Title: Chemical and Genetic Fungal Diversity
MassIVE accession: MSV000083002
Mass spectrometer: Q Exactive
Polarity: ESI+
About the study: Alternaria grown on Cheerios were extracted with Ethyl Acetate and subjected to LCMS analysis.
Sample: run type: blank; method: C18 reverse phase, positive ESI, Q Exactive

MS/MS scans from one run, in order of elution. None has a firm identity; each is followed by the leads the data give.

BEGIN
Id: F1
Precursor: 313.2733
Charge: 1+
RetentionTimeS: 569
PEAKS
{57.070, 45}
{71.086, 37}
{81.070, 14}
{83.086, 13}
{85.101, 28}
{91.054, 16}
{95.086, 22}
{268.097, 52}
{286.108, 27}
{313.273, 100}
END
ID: The ion is C19H37O3+. Likely class: Glycerolipids. (p = 1.00).
Peak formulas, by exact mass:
57.070 C4H9+
71.086 C5H11+
81.070 C6H9+
83.086 C6H11+
85.101 C6H13+
91.054 C7H7+
95.086 C7H11+
313.273 precursor

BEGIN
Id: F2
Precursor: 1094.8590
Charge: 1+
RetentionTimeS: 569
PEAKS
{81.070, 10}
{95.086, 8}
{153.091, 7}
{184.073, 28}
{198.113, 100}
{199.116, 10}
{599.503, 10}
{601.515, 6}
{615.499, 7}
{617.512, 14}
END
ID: Fragments with one fitting formula: 95.086 C7H11+, 81.070 C6H9+. Formula: undetermined. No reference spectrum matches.

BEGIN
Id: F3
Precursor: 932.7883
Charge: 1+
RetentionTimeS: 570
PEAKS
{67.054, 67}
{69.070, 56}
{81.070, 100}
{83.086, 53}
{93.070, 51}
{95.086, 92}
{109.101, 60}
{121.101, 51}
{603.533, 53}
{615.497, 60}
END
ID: Fragments with one fitting formula: 121.101 C9H13+, 109.101 C8H13+, 95.086 C7H11+, 93.070 C7H9+, 83.086 C6H11+, 81.070 C6H9+, 69.070 C5H9+, 67.054 C5H7+. Formula: undetermined. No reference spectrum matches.

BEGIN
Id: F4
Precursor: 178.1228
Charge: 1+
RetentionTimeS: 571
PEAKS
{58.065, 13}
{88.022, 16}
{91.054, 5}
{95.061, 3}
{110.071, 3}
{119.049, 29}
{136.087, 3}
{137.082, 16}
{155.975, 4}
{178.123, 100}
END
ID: Ion C11H16NO+, likely [M]+ of C11H16NO; structure open. This scan alone may not settle the call. (p = 0.71).
Peak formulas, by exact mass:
58.065 C3H8N+
91.054 C7H7+ (C4H9NO lost)
119.049 C8H7O+ (C3H9N lost)
178.123 precursor
Candidates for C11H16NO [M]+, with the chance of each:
(2-formylphenyl)methyl-trimethylazanium, C[N+](C)(C)Cc1ccccc1C=O (30%)
trimethyl(phenacyl)azanium, C[N+](C)(C)CC(=O)c1ccccc1 (17%)
(3-formylphenyl)methyl-trimethylazanium, C[N+](C)(C)Cc1cccc(C=O)c1 (15%)
(4-formylphenyl)methyl-trimethylazanium, C[N+](C)(C)Cc1ccc(C=O)cc1 (4%)
other (34%)

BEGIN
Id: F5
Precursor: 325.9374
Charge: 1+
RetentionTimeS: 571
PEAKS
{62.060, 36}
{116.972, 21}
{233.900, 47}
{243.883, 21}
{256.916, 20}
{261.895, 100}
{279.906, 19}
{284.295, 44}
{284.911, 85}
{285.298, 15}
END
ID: Likely inorganic or metal-containing ion. (p = 0.80)

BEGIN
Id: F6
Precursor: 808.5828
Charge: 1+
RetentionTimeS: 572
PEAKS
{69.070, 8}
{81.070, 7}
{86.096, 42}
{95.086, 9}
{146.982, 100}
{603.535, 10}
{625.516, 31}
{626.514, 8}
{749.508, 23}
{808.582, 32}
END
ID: Ion C44H84NNaO8P+, likely [M+Na]+ of C44H84NO8P; structure open. Likely class: Glycerophospholipids. (p = 0.82).
Peak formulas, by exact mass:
69.070 C5H9+
81.070 C6H9+
86.096 C5H12N+
95.086 C7H11+
146.982 C2H5NaO4P+
603.535 C39H71O4+
749.508 C41H75NaO8P+ (C3H9N lost)
808.582 precursor

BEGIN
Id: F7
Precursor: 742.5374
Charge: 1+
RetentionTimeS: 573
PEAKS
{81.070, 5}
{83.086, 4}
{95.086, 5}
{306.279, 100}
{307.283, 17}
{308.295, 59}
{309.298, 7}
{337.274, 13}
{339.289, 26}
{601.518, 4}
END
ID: Tentatively LNAPE 18:1/N-18:2, CCCCCC=CCC=CCCCCCCCC(=O)NCCOP(=O)(O)OCC(O)COC(=O)CCCCCCCC=CCCCCCCCC or a related isomer (C41H76NO8P, [M+H]+). Likely class: Glycerophospholipids. (p = 0.56).
Peak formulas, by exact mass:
81.070 C6H9+
95.086 C7H11+
306.279 C20H36NO+
308.295 C20H38NO+
337.274 C21H37O3+
339.289 C21H39O3+
Candidates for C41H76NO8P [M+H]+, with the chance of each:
LNAPE 18:1/N-18:2, CCCCCC=CCC=CCCCCCCCC(=O)NCCOP(=O)(O)OCC(O)COC(=O)CCCCCCCC=CCCCCCCCC (56%)
other (44%)

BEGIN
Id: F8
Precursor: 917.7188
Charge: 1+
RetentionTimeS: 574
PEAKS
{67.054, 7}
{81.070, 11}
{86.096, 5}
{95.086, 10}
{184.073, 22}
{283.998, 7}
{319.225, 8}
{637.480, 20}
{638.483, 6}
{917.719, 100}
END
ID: Fragments with one fitting formula: 95.086 C7H11+, 86.096 C5H12N+, 81.070 C6H9+, 67.054 C5H7+. Formula: undetermined. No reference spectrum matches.

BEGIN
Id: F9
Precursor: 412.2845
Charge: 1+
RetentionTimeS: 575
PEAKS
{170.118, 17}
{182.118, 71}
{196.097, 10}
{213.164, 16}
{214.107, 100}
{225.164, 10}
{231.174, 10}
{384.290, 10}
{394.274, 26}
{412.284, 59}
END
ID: The ion is C26H38NO3+. Likely class: Prenol lipids. (p = 0.99).
Peak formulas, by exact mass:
170.118 C9H16NO2+
182.118 C10H16NO2+
196.097 C10H14NO3+
213.164 C16H21+
225.164 C17H21+
231.174 C16H23O+
384.290 C25H38NO2+ (CO lost)
394.274 C26H36NO2+ (H2O lost)
412.284 precursor

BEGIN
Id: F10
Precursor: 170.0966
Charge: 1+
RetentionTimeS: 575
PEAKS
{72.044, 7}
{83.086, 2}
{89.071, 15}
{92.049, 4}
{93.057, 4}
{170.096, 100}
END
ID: Tentative composition C12H12N+.

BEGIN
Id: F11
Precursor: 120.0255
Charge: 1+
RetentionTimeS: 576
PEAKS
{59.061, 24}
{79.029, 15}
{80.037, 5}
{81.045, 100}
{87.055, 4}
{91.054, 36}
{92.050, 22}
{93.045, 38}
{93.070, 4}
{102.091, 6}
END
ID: Formula: undetermined. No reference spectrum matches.

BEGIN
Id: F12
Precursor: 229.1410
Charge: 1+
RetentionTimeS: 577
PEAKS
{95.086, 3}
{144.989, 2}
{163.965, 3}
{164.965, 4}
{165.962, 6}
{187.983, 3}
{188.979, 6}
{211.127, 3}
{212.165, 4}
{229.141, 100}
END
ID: Tentative composition C10H22NaO4+. Possibly formed in the source.

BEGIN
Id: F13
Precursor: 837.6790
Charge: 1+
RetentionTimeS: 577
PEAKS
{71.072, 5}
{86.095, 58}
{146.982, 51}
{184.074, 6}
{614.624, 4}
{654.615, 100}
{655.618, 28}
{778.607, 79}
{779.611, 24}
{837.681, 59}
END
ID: Tentative composition C47H95N2NaO6P+. This scan alone may not settle the call. (p = 0.69).
Peak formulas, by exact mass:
146.982 C2H5NaO4P+
614.624 C42H80NO+
654.615 C42H81NNaO2+
778.607 C44H86NNaO6P+ (C3H9N lost)
837.681 precursor

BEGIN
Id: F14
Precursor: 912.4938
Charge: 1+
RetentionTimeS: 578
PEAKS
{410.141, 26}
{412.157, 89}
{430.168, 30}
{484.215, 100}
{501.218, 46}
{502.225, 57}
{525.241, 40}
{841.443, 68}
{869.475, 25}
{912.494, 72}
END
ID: Formula: undetermined. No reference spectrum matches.

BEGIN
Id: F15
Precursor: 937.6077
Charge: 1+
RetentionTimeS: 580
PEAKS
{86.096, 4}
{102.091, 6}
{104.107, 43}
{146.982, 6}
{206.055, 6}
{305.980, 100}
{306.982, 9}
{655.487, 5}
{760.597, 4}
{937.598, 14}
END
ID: Fragments with one fitting formula: 104.107 C5H14NO+, 102.091 C5H12NO+. Possible markers: 104.107 (choline). Formula: undetermined. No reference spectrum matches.

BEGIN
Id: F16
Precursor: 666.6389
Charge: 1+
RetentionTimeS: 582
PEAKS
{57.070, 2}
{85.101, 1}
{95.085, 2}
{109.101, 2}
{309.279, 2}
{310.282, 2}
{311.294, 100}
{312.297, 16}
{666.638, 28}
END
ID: Tentative composition C42H84NO4+. (p = 0.64).
Peak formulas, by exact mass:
311.294 C20H39O2+
666.638 precursor
Candidates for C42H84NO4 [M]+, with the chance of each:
dimethylbis[2-(octadecanoyloxy)ethyl]azanium, CCCCCCCCCCCCCCCCCC(=O)OCC[N+](C)(C)CCOC(=O)CCCCCCCCCCCCCCCCC (30%)
other (70%)

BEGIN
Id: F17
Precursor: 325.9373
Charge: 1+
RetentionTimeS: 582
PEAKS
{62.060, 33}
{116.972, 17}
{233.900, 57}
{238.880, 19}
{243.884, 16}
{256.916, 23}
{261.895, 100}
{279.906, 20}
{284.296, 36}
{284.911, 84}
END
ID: Likely inorganic or metal-containing ion. (p = 0.80)

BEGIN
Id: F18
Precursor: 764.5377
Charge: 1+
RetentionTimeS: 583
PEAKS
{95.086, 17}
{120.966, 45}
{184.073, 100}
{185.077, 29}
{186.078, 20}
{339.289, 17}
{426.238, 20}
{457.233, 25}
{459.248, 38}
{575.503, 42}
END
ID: Fragments with one fitting formula: 95.086 C7H11+. Formula: undetermined. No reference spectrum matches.

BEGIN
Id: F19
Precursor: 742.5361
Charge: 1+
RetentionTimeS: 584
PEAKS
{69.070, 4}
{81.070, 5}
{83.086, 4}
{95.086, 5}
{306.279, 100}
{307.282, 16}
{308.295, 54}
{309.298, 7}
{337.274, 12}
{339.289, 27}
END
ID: Tentatively LNAPE 18:1/N-18:2, CCCCCC=CCC=CCCCCCCCC(=O)NCCOP(=O)(O)OCC(O)COC(=O)CCCCCCCC=CCCCCCCCC or a related isomer (C41H76NO8P, [M+H]+). Likely class: Glycerophospholipids. (p = 0.56).
Peak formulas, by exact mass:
69.070 C5H9+
81.070 C6H9+
95.086 C7H11+
306.279 C20H36NO+
308.295 C20H38NO+
337.274 C21H37O3+
339.289 C21H39O3+
Candidates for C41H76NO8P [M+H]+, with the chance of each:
LNAPE 18:1/N-18:2, CCCCCC=CCC=CCCCCCCCC(=O)NCCOP(=O)(O)OCC(O)COC(=O)CCCCCCCC=CCCCCCCCC (56%)
other (44%)

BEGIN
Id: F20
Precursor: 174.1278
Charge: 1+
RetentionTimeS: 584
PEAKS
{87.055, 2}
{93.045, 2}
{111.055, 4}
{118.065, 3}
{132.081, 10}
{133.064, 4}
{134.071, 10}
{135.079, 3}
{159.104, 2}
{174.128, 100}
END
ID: The ion is C12H16N+. This scan alone may not settle the call.

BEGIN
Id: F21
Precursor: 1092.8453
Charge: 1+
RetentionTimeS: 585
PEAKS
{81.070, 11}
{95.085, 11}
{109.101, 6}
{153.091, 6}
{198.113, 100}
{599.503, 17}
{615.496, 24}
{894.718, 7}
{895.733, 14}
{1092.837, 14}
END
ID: Fragments with one fitting formula: 109.101 C8H13+, 95.085 C7H11+, 81.070 C6H9+. Formula: undetermined. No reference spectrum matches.

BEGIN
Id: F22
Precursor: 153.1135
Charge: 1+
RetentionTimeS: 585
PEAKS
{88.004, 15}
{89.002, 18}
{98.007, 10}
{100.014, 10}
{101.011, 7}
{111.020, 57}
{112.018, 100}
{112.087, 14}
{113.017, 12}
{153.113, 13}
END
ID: The ion is C7H13N4+. This scan alone may not settle the call. Some main peaks are unassigned, so the spectrum may be mixed.

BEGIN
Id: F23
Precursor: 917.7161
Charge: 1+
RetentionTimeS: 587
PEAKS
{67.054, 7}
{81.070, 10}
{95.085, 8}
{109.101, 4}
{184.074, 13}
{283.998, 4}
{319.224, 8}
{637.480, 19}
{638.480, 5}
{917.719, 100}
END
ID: Fragments with one fitting formula: 109.101 C8H13+, 95.085 C7H11+, 81.070 C6H9+, 67.054 C5H7+. Formula: undetermined. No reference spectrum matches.

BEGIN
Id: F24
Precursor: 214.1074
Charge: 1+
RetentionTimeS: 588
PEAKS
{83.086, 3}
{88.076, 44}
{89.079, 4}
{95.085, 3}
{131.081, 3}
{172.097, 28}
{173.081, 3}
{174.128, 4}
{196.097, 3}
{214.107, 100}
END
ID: Tentative composition C10H16NO4+. (p = 0.63).
Peak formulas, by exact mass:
83.086 C6H11+
88.076 C4H10NO+
95.085 C7H11+
172.097 C8H14NO3+ (C2H2O lost)
173.081 C8H13O4+ (C2H3N lost)
196.097 C10H14NO3+ (H2O lost)
214.107 precursor

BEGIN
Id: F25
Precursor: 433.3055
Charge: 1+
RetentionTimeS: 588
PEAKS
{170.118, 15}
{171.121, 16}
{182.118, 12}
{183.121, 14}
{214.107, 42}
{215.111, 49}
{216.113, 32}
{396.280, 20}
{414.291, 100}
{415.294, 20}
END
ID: Tentative composition C25H41N2O4+. This ion alone may not settle the call.

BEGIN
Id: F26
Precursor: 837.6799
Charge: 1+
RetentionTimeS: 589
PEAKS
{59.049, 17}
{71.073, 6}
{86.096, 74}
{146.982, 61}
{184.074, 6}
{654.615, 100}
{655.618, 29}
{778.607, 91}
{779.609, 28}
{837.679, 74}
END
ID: Losses from the precursor: C3H9N to 778.607. Fragments with one fitting formula: 86.096 C5H12N+, 59.049 C3H7O+. Formula: undetermined. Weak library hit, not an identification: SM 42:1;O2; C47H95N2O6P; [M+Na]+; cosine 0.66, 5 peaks.

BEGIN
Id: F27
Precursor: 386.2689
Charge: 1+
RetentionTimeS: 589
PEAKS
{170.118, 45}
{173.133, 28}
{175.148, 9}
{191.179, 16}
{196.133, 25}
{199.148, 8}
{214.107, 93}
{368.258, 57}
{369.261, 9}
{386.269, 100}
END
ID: Ion C24H36NO3+, likely [M+H]+ of C24H35NO3; structure open. (p = 0.92).
Peak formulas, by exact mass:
170.118 C9H16NO2+
173.133 C13H17+
175.148 C13H19+
191.179 C14H23+
196.133 C11H18NO2+
199.148 C15H19+
368.258 C24H34NO2+ (H2O lost)
386.269 precursor

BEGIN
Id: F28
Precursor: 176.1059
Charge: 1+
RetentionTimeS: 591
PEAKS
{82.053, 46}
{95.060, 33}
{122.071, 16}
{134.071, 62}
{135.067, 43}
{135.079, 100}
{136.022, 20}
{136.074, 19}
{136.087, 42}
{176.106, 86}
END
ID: Fragments with one fitting formula: 136.087 C7H10N3+, 135.067 C6H7N4+, 134.071 C7H8N3+, 122.071 C6H8N3+. Formula: undetermined. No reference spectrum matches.

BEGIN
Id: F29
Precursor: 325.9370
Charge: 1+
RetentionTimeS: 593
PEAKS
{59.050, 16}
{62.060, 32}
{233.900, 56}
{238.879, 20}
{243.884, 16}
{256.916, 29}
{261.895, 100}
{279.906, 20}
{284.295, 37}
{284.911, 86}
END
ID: Likely inorganic or metal-containing ion. (p = 0.80)

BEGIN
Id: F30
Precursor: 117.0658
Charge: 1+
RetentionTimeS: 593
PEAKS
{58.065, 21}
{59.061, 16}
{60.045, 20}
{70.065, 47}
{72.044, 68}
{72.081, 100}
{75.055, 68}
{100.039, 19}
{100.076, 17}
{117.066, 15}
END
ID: Ion C4H9N2O2+, likely [M+H]+ of C4H8N2O2; structure open. (p = 0.91).
Peak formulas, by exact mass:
58.065 C3H8N+ (CHNO2 lost)
59.061 C2H7N2+ (C2H2O2 lost)
60.045 C2H6NO+ (C2H3NO lost)
72.044 C3H6NO+ (CH3NO lost)
75.055 C2H7N2O+ (C2H2O lost)
100.039 C4H6NO2+ (NH3 lost)
117.066 precursor
Candidates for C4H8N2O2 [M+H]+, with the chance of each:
CC(=O)NNC(C)=O (11%)
N-Acetylglycinamide, CC(=O)NCC(N)=O (4%)
other (85%)

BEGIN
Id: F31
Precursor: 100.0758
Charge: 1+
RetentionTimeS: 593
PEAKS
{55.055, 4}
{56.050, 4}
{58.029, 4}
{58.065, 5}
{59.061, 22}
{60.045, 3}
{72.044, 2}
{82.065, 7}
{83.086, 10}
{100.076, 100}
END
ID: The ion is C5H10NO+.

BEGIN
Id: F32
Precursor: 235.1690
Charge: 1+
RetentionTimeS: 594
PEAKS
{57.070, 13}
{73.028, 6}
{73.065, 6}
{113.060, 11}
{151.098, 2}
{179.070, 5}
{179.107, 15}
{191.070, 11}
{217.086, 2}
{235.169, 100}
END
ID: Tentatively 3,5-Ditert-butyl-4-hydroxybenzaldehyde, CC(C)(C)c1cc(C=O)cc(C(C)(C)C)c1O or a related isomer (C15H22O2, [M+H]+). (p = 0.51).
Peak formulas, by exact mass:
57.070 C4H9+
73.028 C3H5O2+
73.065 C4H9O+
113.060 C6H9O2+
179.107 C11H15O2+ (C4H8 lost)
235.169 precursor
Candidates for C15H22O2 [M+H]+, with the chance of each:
3,5-Ditert-butyl-4-hydroxybenzaldehyde, CC(C)(C)c1cc(C=O)cc(C(C)(C)C)c1O (35%)
3,5-Di-tert-butylsalicylaldehyde, CC(C)(C)c1cc(C=O)c(O)c(C(C)(C)C)c1 (17%)
other (48%)

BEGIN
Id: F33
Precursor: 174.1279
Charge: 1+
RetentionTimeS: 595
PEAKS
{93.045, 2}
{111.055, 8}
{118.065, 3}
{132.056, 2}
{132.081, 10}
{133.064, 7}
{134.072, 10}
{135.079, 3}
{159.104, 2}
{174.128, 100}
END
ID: Tentative composition C12H16N+.

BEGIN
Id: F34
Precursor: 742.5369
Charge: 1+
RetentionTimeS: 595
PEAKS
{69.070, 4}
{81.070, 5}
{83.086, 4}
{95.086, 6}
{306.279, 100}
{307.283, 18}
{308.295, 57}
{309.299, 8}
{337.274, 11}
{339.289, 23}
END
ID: Tentatively LNAPE 18:1/N-18:2, CCCCCC=CCC=CCCCCCCCC(=O)NCCOP(=O)(O)OCC(O)COC(=O)CCCCCCCC=CCCCCCCCC or a related isomer (C41H76NO8P, [M+H]+). Likely class: Glycerophospholipids. (p = 0.55).
Peak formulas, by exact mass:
69.070 C5H9+
81.070 C6H9+
83.086 C6H11+
95.086 C7H11+
306.279 C20H36NO+
308.295 C20H38NO+
337.274 C21H37O3+
339.289 C21H39O3+
Candidates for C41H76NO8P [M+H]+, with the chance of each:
LNAPE 18:1/N-18:2, CCCCCC=CCC=CCCCCCCCC(=O)NCCOP(=O)(O)OCC(O)COC(=O)CCCCCCCC=CCCCCCCCC (55%)
other (45%)
